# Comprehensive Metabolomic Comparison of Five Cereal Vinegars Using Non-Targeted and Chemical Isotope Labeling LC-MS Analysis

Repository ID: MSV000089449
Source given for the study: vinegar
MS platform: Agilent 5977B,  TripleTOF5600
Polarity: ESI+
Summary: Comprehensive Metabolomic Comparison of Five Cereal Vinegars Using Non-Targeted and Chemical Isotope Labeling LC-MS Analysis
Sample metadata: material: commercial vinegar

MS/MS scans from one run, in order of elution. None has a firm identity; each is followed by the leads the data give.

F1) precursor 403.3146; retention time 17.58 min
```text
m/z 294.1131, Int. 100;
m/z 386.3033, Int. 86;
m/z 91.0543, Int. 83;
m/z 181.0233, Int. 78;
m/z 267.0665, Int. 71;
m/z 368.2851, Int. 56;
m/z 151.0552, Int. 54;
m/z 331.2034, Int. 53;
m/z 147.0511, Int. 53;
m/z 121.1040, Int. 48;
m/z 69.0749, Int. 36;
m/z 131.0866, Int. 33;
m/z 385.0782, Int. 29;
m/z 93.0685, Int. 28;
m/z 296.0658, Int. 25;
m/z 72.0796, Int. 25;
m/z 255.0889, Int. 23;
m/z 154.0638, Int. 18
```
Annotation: Low-mass fragments fit 131.0866 C10H11+, 91.0543 C7H7+. Formula: undetermined. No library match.

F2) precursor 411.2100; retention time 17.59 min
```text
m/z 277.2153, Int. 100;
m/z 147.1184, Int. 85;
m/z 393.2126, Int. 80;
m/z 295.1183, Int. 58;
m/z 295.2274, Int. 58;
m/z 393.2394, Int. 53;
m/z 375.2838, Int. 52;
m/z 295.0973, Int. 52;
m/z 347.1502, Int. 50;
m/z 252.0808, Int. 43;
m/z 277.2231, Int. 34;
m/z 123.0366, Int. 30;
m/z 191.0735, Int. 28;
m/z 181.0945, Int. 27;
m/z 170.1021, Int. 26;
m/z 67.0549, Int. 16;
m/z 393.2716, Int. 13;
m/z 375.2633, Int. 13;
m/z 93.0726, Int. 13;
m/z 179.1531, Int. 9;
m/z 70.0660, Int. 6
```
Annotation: Low-mass fragments fit 147.1184 C11H15+, 70.0660 C4H8N+, 67.0549 C5H7+. Formula: undetermined. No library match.

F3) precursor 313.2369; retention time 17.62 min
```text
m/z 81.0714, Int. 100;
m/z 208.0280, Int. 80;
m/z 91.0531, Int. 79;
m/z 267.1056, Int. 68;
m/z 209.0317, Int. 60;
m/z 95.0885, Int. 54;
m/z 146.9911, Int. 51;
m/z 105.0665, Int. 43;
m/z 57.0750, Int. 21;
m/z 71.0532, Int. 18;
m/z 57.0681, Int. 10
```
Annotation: Tentative composition C18H33O4+. Much of the strong signal is not assigned to this ion.

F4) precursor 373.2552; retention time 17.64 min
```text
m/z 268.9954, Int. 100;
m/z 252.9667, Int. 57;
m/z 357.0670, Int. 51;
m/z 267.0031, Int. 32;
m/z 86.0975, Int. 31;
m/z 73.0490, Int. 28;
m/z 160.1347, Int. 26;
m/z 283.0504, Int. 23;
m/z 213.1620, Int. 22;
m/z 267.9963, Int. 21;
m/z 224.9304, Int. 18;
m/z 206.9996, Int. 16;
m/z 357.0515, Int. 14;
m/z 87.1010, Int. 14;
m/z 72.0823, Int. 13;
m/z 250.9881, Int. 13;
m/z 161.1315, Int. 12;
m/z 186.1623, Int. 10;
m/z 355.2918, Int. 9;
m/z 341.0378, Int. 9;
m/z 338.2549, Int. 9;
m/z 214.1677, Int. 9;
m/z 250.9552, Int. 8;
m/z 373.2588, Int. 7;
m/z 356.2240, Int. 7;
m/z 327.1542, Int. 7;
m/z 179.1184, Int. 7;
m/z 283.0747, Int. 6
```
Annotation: Low-mass fragments fit 160.1347 C8H18NO2+, 86.0975 C5H12N+. Formula: undetermined. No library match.

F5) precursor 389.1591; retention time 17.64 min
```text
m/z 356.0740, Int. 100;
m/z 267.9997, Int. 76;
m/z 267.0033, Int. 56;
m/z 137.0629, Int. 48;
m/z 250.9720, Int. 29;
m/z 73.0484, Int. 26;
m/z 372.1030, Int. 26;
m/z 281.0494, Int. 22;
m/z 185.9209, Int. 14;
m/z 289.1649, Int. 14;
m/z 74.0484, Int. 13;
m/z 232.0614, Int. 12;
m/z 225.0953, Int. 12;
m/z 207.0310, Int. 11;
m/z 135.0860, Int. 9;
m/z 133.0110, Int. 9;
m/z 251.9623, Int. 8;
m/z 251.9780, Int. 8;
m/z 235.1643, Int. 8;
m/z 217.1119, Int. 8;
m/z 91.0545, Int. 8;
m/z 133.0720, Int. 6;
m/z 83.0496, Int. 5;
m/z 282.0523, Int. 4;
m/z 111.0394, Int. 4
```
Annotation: Tentative composition C21H25O7+. Much of the strong signal is not assigned to this ion.

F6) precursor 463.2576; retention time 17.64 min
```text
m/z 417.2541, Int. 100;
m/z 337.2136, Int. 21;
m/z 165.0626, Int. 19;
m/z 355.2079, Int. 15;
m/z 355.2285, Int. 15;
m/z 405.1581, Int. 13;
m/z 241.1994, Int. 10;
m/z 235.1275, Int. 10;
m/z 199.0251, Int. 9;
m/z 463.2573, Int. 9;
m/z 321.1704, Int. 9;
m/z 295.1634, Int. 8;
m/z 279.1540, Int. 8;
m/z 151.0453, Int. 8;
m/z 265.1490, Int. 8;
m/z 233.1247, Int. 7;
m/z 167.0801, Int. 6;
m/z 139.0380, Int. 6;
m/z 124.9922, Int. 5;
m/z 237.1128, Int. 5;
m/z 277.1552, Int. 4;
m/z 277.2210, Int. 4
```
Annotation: Precursor loses CH2O2 to 417.2541. Ranked ion formulas (unconfirmed): C20H39N4O6S+ (92% of fragment height). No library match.

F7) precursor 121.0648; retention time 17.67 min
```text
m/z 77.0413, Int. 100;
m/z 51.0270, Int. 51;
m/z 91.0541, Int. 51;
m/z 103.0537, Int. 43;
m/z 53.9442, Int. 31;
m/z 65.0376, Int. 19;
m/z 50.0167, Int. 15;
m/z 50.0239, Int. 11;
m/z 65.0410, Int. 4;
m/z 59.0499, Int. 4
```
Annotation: Tentative composition C8H9O+. Possibly formed in the source. Much of the strong signal is not assigned to this ion.

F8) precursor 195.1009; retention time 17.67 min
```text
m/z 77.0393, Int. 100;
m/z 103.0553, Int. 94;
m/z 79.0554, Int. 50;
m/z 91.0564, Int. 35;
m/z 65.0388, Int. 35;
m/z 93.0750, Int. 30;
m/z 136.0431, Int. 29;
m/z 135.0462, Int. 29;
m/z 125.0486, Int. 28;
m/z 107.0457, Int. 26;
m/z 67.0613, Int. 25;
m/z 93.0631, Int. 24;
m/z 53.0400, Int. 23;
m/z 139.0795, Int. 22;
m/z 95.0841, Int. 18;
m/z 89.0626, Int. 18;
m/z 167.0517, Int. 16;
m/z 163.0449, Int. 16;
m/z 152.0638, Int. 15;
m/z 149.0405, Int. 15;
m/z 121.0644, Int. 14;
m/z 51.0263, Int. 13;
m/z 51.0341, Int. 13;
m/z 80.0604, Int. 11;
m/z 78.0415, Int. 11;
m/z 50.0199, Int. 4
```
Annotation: Ion C11H15O3+, likely [M+H]+ of C11H14O3; structure open. Much of the strong signal is not assigned to this ion.

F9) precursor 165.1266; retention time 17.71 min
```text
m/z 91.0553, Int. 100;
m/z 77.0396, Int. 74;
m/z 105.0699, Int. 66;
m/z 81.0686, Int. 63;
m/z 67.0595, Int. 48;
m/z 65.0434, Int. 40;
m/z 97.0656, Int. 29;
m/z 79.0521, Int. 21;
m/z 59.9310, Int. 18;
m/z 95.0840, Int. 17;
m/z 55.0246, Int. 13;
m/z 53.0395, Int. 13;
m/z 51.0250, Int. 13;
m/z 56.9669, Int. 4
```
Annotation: Ion C11H17O+, likely [M+H]+ of C11H16O; structure open.
Annotated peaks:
53.0395 C4H5+
77.0396 C6H5+ (loss of C5H12O)
91.0553 C7H7+ (loss of C4H10O)
97.0656 C6H9O+ (loss of C5H8)
105.0699 C8H9+ (loss of C3H8O)
Structure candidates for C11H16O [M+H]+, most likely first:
CC12CCCCC1=CC(=O)CC2: 0.05
5-Phenylpentan-1-ol, OCCCCCc1ccccc1: 0.04
1-phenylpentan-1-ol, CCCCC(O)c1ccccc1: 0.04
COc1cc(C)ccc1C(C)C: 0.03
not listed: 0.84

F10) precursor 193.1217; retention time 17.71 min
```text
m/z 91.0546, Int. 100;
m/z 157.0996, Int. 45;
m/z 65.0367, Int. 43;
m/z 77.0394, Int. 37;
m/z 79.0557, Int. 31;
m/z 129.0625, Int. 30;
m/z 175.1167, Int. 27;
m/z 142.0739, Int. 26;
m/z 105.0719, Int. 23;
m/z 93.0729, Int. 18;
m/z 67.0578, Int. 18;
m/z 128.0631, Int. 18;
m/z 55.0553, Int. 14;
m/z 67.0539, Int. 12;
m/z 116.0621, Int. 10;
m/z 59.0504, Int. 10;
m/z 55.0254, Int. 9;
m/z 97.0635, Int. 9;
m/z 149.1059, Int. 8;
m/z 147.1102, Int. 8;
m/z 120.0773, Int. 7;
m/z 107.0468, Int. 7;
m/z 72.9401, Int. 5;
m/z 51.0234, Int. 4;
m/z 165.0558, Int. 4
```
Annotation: Composition C12H17O2+; not identified further.

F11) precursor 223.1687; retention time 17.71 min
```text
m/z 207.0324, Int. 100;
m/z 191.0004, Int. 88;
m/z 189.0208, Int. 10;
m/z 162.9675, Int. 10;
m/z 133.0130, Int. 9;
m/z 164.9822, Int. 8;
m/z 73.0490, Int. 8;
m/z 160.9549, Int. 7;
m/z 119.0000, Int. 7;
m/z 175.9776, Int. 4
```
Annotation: Tentative composition C14H23O2+. This spectrum alone may not be enough to confirm it. Much of the strong signal is not assigned to this ion.

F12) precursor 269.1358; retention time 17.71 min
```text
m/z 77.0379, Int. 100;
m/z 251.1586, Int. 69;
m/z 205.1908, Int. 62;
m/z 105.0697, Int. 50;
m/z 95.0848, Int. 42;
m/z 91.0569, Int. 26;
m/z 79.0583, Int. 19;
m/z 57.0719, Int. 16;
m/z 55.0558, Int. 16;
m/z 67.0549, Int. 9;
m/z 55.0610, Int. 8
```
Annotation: Low-mass fragments fit 105.0697 C8H9+, 67.0549 C5H7+. Formula: undetermined. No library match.

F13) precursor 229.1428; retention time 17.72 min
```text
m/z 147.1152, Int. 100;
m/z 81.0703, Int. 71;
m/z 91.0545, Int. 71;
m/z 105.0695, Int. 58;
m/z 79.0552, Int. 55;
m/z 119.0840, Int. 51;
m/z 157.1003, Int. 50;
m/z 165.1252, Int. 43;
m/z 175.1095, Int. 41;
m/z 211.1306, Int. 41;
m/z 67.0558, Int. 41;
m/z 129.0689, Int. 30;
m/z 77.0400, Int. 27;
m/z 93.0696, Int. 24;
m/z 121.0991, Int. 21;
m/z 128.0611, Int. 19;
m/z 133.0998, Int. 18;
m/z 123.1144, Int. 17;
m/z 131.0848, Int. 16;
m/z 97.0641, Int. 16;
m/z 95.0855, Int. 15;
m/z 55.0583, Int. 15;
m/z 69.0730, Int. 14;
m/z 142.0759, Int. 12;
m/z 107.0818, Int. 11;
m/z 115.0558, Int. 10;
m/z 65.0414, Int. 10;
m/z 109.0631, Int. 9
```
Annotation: Composition C12H21O4+; not identified further. Another ion of the same compound would help confirm this.

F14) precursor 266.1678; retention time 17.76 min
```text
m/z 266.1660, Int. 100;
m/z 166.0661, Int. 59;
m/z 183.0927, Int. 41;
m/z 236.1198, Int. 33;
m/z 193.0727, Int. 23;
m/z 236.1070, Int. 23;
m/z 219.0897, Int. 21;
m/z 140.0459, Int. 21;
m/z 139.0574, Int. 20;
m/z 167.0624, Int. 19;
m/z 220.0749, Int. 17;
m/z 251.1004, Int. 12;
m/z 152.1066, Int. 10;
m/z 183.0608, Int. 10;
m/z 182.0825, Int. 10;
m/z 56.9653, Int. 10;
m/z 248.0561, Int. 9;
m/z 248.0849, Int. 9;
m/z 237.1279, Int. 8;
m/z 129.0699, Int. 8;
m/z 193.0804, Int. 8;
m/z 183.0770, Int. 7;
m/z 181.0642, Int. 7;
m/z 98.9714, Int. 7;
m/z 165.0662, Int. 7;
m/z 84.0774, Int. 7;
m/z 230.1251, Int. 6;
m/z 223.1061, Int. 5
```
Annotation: Formula: undetermined. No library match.

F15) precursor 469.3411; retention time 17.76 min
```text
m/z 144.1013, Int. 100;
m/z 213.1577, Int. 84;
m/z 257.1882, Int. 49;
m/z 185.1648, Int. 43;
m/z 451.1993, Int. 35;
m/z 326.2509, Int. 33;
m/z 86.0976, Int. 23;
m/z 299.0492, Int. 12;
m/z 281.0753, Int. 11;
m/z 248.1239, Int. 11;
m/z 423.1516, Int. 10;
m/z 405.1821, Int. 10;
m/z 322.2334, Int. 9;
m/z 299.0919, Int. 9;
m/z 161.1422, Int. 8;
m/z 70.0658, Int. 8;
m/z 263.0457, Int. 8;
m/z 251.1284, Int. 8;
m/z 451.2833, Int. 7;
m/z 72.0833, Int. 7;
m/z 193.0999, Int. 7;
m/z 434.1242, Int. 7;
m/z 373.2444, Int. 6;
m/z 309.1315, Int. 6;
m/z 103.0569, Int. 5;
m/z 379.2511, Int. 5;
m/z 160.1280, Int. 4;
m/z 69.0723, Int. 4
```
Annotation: Low-mass fragments fit 86.0976 C5H12N+, 70.0658 C4H8N+. Formula: undetermined. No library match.
